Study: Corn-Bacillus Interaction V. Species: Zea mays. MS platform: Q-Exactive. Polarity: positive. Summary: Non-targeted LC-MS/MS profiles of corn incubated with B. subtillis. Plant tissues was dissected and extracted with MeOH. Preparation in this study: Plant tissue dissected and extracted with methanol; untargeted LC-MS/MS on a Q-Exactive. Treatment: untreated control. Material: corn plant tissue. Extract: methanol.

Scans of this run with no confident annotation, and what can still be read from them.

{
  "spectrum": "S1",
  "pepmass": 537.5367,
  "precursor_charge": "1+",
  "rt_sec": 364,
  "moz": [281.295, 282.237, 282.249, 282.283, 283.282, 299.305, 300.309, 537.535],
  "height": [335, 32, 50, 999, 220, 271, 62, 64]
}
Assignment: Ion formula probably C34H69N2O2+. This spectrum alone may not be enough to confirm it. Some main peaks are unassigned, so the spectrum may be mixed.

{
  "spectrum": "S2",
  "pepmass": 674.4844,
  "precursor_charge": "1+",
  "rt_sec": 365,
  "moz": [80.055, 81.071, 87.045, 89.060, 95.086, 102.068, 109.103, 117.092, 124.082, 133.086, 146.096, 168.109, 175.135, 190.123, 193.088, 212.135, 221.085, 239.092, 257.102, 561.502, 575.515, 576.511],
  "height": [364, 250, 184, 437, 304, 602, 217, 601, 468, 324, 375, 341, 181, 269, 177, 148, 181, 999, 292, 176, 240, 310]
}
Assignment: Ion formula probably C37H70O8P+. The selected precursor is its M+1 isotope peak.

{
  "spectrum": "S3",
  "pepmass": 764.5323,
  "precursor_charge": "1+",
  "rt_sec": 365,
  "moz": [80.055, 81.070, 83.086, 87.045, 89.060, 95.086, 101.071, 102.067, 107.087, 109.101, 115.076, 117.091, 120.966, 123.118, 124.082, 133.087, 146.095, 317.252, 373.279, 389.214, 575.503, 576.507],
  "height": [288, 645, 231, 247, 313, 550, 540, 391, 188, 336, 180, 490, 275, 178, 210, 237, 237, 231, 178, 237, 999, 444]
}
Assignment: Ion formula probably C40H77NO10P+.

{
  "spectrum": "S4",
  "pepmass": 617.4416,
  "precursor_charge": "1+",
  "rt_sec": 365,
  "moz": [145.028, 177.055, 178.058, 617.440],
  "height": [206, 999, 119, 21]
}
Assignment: [M+H]+ of C37H60O7; a weak lead is COc1cc(C=CC(=O)OCC2COC(=O)CCCCCCCCCCCCCCCCCCCCCCCO2)ccc1O or something close to it. (p = 0.51).
Peak assignments: 617.440 = C37H61O7+ precursor | 177.055 = C10H9O3+ | 145.028 = C9H5O2+
Ranked candidates: COc1cc(C=CC(=O)OCC2COC(=O)CCCCCCCCCCCCCCCCCCCCCCCO2)ccc1O as [M+H]+ (32%) | COc1cc(C=CC(=O)OCCCCCCCCCCCCCCCCCCCCCCCC(=O)OCC(O)CO)ccc1O as [M+H-H2O]+ (9%) | other (59%)

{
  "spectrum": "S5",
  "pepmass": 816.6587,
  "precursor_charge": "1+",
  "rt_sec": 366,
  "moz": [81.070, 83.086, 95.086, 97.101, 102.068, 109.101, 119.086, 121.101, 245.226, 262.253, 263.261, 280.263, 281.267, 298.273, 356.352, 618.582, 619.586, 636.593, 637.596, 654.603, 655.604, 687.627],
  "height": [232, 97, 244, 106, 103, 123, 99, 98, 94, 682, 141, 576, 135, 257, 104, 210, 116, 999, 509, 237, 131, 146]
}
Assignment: Ion C46H90NO10+, likely [M+H]+ of C46H89NO10; structure open. (p = 0.84).
Peak assignments: 687.627 = C45H83O4+ | 655.604 = C44H79O3+ | 654.603 = C40H80NO5+ | 637.596 = C44H77O2+ | 636.593 = C40H78NO4+ | 618.582 = C40H76NO3+ | 356.352 = C22H46NO2+ | 298.273 = C18H36NO2+ | 280.263 = C18H34NO+ | 262.253 = C18H32N+ | 245.226 = C18H29+ | 121.101 = C9H13+ | 119.086 = C9H11+ | 109.101 = C8H13+ | 97.101 = C7H13+ | 95.086 = C7H11+ | 83.086 = C6H11+ | 81.070 = C6H9+

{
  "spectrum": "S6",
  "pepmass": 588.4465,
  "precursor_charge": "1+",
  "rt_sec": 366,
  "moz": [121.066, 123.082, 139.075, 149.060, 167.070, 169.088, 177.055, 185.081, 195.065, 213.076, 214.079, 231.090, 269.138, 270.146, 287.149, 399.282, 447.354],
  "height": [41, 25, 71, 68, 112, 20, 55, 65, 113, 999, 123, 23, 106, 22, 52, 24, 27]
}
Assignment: Ion C32H62NO8+, likely [M+NH4]+ of C32H58O8; structure open. (p = 0.88).
Peak assignments: 287.149 = C14H23O6+ | 269.138 = C14H21O5+ | 213.076 = C10H13O5+ | 195.065 = C10H11O4+ | 185.081 = C9H13O4+ | 177.055 = C10H9O3+ | 167.070 = C9H11O3+ | 149.060 = C9H9O2+ | 139.075 = C8H11O2+
Ranked candidates for C32H58O8 [M+NH4]+: tris(2-ethylhexyl) 2-acetyloxypropane-1,2,3-tricarboxylate, CCCCC(CC)COC(=O)CC(CC(=O)OCC(CC)CCCC)(OC(C)=O)C(=O)OCC(CC)CCCC (27%) | other (73%)

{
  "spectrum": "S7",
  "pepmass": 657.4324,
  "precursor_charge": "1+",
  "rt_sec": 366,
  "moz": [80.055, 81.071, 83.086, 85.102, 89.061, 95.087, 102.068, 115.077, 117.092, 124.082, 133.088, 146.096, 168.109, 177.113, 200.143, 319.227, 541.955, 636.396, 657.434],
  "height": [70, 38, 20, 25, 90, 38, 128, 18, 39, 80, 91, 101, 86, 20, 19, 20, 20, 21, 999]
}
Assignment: By mass alone: 146.096 C10H12N+, 89.061 C4H9O2+, 85.102 C6H13+, 83.086 C6H11+, 81.071 C6H9+. Commonly read as 89.061 (polyethylene glycol unit), though other structures fit. No formula scored well. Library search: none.

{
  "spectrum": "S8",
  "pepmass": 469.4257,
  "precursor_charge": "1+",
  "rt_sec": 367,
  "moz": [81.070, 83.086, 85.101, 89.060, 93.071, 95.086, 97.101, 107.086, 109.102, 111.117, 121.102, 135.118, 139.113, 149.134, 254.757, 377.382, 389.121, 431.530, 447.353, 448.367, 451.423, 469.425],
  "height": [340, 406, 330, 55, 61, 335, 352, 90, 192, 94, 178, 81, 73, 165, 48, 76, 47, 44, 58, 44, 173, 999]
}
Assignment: Tentatively the lipid MG 26:1 (C29H56O4, [M+H]+). (p = 0.51).
Peak assignments: 469.425 = C29H57O4+ precursor | 111.117 = C8H15+ | 109.102 = C8H13+ | 107.086 = C8H11+ | 97.101 = C7H13+ | 95.086 = C7H11+ | 93.071 = C7H9+ | 85.101 = C6H13+ | 83.086 = C6H11+ | 81.070 = C6H9+
